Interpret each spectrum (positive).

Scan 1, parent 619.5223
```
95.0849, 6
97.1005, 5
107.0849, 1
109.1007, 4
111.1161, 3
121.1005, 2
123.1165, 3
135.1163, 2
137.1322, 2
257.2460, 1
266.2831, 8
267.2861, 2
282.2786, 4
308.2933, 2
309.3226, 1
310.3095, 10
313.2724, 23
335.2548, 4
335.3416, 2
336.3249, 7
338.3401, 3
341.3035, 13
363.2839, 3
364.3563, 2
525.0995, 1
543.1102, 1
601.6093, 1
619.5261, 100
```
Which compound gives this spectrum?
Ion C37H72NaO5+, likely [M+Na]+ of C37H72O5; structure open. Class: Glycerolipids. tR 63.4 min.
Fragment ions: 95.0849 C7H11+; 97.1005 C7H13+; 107.0849 C8H11+; 109.1007 C8H13+; 111.1161 C8H15+; 121.1005 C9H13+; 123.1165 C9H15+; 135.1163 C10H15+; 137.1322 C10H17+; 257.2460 C16H33O2+; 313.2724 C19H37O3+; 335.2548 C19H36NaO3+; 341.3035 C21H41O3+; 619.5261 C37H72NaO5+ (precursor)

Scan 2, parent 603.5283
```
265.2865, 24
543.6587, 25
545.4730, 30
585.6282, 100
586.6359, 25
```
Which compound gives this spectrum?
Likely inorganic or metal-containing ion. tR 63.7 min.

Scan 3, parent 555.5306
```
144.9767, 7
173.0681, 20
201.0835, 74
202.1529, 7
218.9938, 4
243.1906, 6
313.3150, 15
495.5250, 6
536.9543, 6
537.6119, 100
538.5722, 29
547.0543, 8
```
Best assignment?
Ion formula probably C35H71O4+. This scan alone may not settle the call. tR 63.5 min.

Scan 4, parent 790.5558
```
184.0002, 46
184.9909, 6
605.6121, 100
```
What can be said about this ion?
Composition C42H81NO10P+; not identified further. This scan alone may not settle the call. tR 63.8 min.

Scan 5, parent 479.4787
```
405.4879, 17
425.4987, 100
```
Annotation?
Ion formula probably C32H63O2+. This scan alone may not settle the call. Some main peaks are unassigned, so the spectrum may be mixed. tR 63.9 min.

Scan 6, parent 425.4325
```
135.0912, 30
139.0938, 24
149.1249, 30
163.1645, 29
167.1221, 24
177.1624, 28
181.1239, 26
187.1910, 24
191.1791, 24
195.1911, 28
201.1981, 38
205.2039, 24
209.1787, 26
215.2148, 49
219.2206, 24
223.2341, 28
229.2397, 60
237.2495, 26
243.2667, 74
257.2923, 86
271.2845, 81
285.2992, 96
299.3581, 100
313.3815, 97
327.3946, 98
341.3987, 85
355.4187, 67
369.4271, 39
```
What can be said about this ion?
Ion formula probably C28H57O2+. Some main peaks are unassigned, so the spectrum may be mixed. tR 63.9 min.

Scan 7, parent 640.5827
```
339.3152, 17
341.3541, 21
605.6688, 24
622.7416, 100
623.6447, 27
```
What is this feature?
Composition C39H78NO5+; not identified further. This scan alone may not settle the call. Some main peaks are unassigned, so the spectrum may be mixed. tR 63.6 min.

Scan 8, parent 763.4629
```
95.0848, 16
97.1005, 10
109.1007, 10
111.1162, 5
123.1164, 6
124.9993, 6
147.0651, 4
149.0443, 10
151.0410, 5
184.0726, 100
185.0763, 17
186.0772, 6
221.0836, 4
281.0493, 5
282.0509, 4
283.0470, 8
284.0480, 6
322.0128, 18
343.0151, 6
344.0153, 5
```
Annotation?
Small ions: 123.1164 C9H15+, 109.1007 C8H13+, 97.1005 C7H13+, 95.0848 C7H11+. No formula scored well. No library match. tR 63.5 min.

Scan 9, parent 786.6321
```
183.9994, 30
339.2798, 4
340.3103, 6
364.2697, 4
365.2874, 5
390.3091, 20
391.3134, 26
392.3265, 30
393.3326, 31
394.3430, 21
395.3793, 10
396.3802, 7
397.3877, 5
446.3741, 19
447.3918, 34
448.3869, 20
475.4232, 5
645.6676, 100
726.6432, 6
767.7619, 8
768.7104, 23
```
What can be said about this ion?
Composition C45H89NO7P+; not identified further. This scan alone may not settle the call. tR 63.3 min.

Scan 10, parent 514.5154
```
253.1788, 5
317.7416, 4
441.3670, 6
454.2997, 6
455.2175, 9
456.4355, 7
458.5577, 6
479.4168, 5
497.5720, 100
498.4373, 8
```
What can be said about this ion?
Ion formula probably C32H68NO3+. This scan alone may not settle the call. tR 63.9 min.

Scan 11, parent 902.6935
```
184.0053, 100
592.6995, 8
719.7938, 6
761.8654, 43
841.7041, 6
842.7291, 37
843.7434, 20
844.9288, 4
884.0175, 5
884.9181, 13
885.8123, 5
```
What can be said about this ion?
Ion formula probably C52H98NNaO7P+. Another ion of the same compound would help confirm this. tR 63.8 min.

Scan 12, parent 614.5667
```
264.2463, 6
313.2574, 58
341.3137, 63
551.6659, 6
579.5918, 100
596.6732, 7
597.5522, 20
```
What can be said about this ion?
Ion formula probably C37H76NO5+. This scan alone may not settle the call. Some main peaks are unassigned, so the spectrum may be mixed. tR 63.4 min.

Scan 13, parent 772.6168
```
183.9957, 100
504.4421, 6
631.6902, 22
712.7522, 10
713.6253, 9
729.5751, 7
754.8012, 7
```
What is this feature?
Ion formula probably C44H87NO7P+. This scan alone may not settle the call. tR 63.3 min.

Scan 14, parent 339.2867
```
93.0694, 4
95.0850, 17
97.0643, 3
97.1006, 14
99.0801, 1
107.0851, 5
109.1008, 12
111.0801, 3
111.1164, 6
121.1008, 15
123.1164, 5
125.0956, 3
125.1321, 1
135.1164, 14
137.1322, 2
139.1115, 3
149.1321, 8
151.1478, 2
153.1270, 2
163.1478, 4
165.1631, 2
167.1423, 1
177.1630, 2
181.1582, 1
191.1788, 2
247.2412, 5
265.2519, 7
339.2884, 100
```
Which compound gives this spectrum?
Ion C21H39O3+, likely [M+H-H2O]+ of C21H40O4; structure open. tR 63.7 min.
Fragment ions: 93.0694 C7H9+; 95.0850 C7H11+; 97.0643 C6H9O+; 97.1006 C7H13+; 99.0801 C6H11O+; 107.0851 C8H11+; 109.1008 C8H13+; 111.0801 C7H11O+; 111.1164 C8H15+; 121.1008 C9H13+; 123.1164 C9H15+; 125.0956 C8H13O+; 125.1321 C9H17+; 135.1164 C10H15+; 137.1322 C10H17+; 139.1115 C9H15O+; 149.1321 C11H17+ (loss of C10H22O3); 151.1478 C11H19+ (loss of C10H20O3); 153.1270 C10H17O+ (loss of C11H22O2); 163.1478 C12H19+ (loss of C9H20O3); 165.1631 C12H21+ (loss of C9H18O3); 167.1423 C11H19O+ (loss of C10H20O2); 177.1630 C13H21+ (loss of C8H18O3); 181.1582 C12H21O+ (loss of C9H18O2); 191.1788 C14H23+ (loss of C7H16O3); 247.2412 C18H31+ (loss of C3H8O3); 265.2519 C18H33O+ (loss of C3H6O2); 339.2884 C21H39O3+ (precursor)

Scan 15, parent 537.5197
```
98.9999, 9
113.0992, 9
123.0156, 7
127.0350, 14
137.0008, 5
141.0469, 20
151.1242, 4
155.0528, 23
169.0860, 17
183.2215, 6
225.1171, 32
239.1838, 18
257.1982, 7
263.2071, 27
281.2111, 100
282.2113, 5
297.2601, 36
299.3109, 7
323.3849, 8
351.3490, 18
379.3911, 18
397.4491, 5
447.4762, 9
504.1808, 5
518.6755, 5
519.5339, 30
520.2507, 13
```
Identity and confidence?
Ion formula probably C35H69O3+. Another ion of the same compound would help confirm this. tR 63.5 min.

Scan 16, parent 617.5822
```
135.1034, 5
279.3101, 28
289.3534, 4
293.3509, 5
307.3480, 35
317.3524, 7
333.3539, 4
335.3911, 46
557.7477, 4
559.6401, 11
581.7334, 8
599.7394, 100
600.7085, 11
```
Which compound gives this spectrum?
Ion formula probably C41H77O3+. This scan alone may not settle the call. Some main peaks are unassigned, so the spectrum may be mixed. tR 63.2 min.

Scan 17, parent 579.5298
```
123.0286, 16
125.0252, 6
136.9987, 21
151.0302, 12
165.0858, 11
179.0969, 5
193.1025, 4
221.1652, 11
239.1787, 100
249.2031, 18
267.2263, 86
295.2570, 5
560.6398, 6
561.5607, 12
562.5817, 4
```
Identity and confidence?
Composition C37H71O4+; not identified further. This scan alone may not settle the call. tR 63.4 min.

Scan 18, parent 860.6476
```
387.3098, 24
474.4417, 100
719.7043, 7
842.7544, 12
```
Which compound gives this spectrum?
Composition C51H91NO7P+; not identified further. This scan alone may not settle the call. tR 63.8 min.

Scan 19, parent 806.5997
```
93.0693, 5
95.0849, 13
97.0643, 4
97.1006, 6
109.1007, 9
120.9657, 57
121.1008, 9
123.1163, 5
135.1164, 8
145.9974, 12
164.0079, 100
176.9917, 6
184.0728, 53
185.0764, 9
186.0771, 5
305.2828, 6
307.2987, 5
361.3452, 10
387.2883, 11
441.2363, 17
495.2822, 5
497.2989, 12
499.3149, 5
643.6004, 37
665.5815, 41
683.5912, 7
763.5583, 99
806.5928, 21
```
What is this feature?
Ion formula probably C45H86NNaO7P+. tR 63.3 min.
Fragment ions: 93.0693 C7H9+; 95.0849 C7H11+; 97.0643 C6H9O+; 97.1006 C7H13+; 109.1007 C8H13+; 121.1008 C9H13+; 123.1163 C9H15+; 135.1164 C10H15+; 145.9974 C2H6NNaO3P+; 164.0079 C2H8NNaO4P+; 176.9917 C3H7NaO5P+; 305.2828 C21H37O+; 307.2987 C21H39O+; 361.3452 C25H45O+; 387.2883 C25H39O3+; 441.2363 C21H39NaO6P+; 495.2822 C25H45NaO6P+; 665.5815 C43H78NaO3+ (loss of C2H8NO4P); 683.5912 C43H80NaO4+ (loss of C2H6NO3P); 763.5583 C43H81NaO7P+ (loss of C2H5N); 806.5928 C45H86NNaO7P+ (precursor)

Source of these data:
Source: Homo sapiens
Mass spectrometer: LTQ Orbitrap Velos
Study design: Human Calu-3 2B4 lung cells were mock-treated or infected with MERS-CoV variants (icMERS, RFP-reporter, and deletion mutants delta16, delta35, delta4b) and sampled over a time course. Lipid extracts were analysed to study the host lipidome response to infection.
Treatment: MERS-CoV expressing RFP infection
Method: lipidomics, positive mode
Time: 7 hours
Material: Calu-3 2B4 cells
Project: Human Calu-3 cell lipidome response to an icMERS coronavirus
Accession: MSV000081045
